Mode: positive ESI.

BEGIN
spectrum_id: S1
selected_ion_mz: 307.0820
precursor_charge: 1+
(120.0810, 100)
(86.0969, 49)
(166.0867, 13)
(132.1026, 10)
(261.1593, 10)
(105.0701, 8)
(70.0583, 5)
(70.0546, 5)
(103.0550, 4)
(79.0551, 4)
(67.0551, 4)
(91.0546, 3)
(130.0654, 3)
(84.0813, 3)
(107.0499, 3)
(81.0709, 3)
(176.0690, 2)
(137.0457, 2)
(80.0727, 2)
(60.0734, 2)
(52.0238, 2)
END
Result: Ion formula probably C16H11N4O3+. This spectrum alone may not be enough to confirm it. Elutes at 3.9 min.

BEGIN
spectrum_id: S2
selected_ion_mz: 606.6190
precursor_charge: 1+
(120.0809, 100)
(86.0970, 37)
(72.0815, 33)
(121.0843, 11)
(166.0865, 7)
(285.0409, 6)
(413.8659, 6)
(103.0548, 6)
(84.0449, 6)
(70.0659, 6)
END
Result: Ranked ion formulas (unconfirmed): C40H80NO2+ 0.86. Under C40H80NO2+: peaks explained: 120.0809 C8H10N+, 103.0548 C8H7+, 86.0970 C5H12N+, 84.0449 C4H6NO+, 72.0815 C4H10N+, 70.0659 C4H8N+. Elutes at 3.9 min.

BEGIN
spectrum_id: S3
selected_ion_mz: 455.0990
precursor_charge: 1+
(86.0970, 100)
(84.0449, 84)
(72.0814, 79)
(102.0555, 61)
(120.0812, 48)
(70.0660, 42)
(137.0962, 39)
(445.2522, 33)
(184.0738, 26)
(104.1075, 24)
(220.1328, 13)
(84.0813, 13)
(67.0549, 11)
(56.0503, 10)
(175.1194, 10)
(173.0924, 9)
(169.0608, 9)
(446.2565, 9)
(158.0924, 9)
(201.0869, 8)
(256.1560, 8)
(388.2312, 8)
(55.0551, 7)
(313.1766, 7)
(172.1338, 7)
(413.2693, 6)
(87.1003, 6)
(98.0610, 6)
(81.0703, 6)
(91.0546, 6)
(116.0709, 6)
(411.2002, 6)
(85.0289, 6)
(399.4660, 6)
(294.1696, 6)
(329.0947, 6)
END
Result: Low-mass fragments fit 120.0812 C8H10N+, 116.0709 C5H10NO2+, 104.1075 C5H14NO+, 102.0555 C4H8NO2+, 91.0546 C7H7+, 86.0970 C5H12N+, 85.0289 C4H5O2+, 84.0813 C5H10N+, 84.0449 C4H6NO+, 81.0703 C6H9+, 72.0814 C4H10N+, 70.0660 C4H8N+, 67.0549 C5H7+, 56.0503 C3H6N+, 55.0551 C4H7+. Elutes at 3.9 min.

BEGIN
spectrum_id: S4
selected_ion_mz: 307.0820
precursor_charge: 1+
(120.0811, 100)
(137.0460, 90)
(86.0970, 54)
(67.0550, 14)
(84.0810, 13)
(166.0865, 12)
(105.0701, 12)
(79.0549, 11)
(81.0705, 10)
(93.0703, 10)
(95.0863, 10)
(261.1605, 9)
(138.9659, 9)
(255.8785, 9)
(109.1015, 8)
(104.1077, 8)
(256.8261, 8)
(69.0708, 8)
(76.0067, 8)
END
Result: Low-mass fragments fit 120.0811 C8H10N+, 109.1015 C8H13+, 105.0701 C8H9+, 104.1077 C5H14NO+, 95.0863 C7H11+, 93.0703 C7H9+, 86.0970 C5H12N+, 84.0810 C5H10N+, 81.0705 C6H9+, 79.0549 C6H7+, 69.0708 C5H9+, 67.0550 C5H7+. Elutes at 3.9 min.

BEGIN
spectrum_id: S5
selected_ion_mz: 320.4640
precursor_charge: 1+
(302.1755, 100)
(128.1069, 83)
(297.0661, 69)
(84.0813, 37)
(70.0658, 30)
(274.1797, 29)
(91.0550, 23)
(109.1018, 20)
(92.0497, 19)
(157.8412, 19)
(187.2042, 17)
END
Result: Low-mass fragments fit 109.1018 C8H13+, 92.0497 C6H6N+, 91.0550 C7H7+, 84.0813 C5H10N+, 70.0658 C4H8N+. Elutes at 3.9 min.

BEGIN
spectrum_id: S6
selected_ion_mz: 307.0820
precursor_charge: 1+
(137.0459, 100) [C5H5N4O+]
(120.0809, 36)
(70.0556, 15)
(86.0971, 13)
(91.0551, 9)
(93.0705, 9)
(79.0550, 9)
(289.0785, 8)
(56.9657, 8)
(107.0860, 8)
(60.0565, 8)
(81.0706, 8)
(70.0589, 7)
(69.0706, 7)
(286.0475, 7)
(104.1075, 7)
(95.0497, 6)
END
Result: Ion formula probably C16H11N4O3+. This spectrum alone may not be enough to confirm it. (p = 0.62). Elutes at 3.9 min.

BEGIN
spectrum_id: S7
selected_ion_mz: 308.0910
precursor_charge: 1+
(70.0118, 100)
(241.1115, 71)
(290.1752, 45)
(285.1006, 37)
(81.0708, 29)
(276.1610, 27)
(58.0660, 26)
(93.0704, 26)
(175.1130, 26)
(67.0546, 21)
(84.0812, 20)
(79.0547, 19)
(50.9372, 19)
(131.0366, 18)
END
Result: Low-mass fragments fit 93.0704 C7H9+, 84.0812 C5H10N+, 81.0708 C6H9+, 79.0547 C6H7+, 67.0546 C5H7+, 58.0660 C3H8N+. Elutes at 3.9 min.

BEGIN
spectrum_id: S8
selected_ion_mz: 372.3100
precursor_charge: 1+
(130.0654, 100) [C9H8N+]
(68.0500, 96) [C4H6N+]
(146.0605, 45)
(139.1230, 40)
(84.0815, 34) [C5H10N+]
(91.0546, 34) [C7H7+]
(86.0970, 31) [C5H12N+]
(112.0401, 29) [C5H6NO2+]
(135.0802, 28) [C9H11O+]
(104.1079, 26) [C5H14NO+]
(84.0453, 24) [C4H6NO+]
(84.9374, 24)
(66.0950, 24)
(56.9656, 24)
(56.0504, 23) [C3H6N+]
(55.0551, 22) [C4H7+]
(70.0658, 20) [C4H8N+]
END
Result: Ion formula probably C21H42NO4+. A better scan would help confirm this. (p = 0.78). Elutes at 3.9 min.

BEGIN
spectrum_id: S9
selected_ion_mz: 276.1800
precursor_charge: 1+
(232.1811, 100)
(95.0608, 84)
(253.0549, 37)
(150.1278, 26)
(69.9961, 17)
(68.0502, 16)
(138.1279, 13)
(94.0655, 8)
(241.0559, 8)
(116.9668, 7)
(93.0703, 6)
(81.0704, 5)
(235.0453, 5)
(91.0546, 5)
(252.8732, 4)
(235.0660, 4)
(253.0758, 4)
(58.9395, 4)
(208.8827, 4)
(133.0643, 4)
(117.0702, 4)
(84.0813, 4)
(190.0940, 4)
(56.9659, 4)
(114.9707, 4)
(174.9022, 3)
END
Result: Low-mass fragments fit 138.1279 C9H16N+, 95.0608 C5H7N2+, 94.0655 C6H8N+, 93.0703 C7H9+, 81.0704 C6H9+, 68.0502 C4H6N+. Elutes at 3.9 min.

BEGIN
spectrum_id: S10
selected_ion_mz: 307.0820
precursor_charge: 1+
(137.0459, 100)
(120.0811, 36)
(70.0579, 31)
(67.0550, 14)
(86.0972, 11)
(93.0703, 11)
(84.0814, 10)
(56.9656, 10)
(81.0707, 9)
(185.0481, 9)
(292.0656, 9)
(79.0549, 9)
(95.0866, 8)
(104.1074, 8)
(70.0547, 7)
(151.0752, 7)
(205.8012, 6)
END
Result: Low-mass fragments fit 120.0811 C8H10N+, 104.1074 C5H14NO+, 95.0866 C7H11+, 93.0703 C7H9+, 86.0972 C5H12N+, 84.0814 C5H10N+, 81.0707 C6H9+, 79.0549 C6H7+, 67.0550 C5H7+. Elutes at 3.9 min.

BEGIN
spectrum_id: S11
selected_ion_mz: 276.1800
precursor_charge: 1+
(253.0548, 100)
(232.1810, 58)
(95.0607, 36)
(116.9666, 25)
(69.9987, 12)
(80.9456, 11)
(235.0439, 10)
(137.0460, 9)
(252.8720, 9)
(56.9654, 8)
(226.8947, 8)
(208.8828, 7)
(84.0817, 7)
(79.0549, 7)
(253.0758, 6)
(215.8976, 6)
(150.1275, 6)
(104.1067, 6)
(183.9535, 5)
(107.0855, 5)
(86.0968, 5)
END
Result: Low-mass fragments fit 104.1067 C5H14NO+, 95.0607 C5H7N2+, 84.0817 C5H10N+, 79.0549 C6H7+. Elutes at 3.9 min.

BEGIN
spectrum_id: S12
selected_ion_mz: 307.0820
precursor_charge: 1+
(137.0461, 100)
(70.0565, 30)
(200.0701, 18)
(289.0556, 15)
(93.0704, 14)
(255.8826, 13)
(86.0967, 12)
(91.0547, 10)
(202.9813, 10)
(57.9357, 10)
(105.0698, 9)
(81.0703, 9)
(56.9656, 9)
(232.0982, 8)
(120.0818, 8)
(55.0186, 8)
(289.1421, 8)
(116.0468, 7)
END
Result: Ion formula probably C16H11N4O3+. This spectrum alone may not be enough to confirm it. Elutes at 3.9 min.

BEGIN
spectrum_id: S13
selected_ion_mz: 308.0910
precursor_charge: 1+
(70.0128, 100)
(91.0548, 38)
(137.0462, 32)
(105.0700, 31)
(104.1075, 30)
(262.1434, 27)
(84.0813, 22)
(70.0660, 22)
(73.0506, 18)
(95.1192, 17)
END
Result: Low-mass fragments fit 105.0700 C8H9+, 104.1075 C5H14NO+, 91.0548 C7H7+, 84.0813 C5H10N+, 70.0660 C4H8N+. Elutes at 3.9 min.

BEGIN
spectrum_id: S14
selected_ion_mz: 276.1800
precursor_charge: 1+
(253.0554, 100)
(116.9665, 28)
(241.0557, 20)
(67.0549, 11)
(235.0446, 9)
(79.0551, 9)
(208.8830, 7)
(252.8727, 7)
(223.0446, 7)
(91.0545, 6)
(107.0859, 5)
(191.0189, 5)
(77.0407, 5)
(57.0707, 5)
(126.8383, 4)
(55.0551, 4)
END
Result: Low-mass fragments fit 107.0859 C8H11+, 91.0545 C7H7+, 79.0551 C6H7+, 67.0549 C5H7+. Elutes at 3.9 min.

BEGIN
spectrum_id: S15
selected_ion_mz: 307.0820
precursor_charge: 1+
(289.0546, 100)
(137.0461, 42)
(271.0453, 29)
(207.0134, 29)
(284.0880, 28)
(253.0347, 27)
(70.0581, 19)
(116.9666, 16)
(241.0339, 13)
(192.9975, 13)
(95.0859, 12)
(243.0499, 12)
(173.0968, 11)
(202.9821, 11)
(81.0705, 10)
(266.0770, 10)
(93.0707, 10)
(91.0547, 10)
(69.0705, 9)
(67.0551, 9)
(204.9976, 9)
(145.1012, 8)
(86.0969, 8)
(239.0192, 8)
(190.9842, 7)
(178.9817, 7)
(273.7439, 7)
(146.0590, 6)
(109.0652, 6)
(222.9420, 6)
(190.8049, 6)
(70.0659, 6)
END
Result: Ion formula probably C16H11N4O3+. This spectrum alone may not be enough to confirm it. Elutes at 4.0 min.

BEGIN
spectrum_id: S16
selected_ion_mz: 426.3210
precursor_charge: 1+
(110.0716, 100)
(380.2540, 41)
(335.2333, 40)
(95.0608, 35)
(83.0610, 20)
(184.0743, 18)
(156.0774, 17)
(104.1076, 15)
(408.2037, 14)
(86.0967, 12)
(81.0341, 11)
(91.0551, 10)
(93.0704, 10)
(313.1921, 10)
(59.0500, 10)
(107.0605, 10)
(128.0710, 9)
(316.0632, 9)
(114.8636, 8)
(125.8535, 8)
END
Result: Low-mass fragments fit 104.1076 C5H14NO+, 95.0608 C5H7N2+, 93.0704 C7H9+, 91.0551 C7H7+, 86.0967 C5H12N+, 83.0610 C4H7N2+, 59.0500 C3H7O+. Elutes at 4.0 min.

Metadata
Source: Papio
Instrument: Q Exactive
Preparation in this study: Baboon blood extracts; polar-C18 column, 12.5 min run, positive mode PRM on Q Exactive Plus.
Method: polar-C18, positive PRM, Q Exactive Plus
Material: blood
Study: Massive UTEP BB Pos PRM 04192019
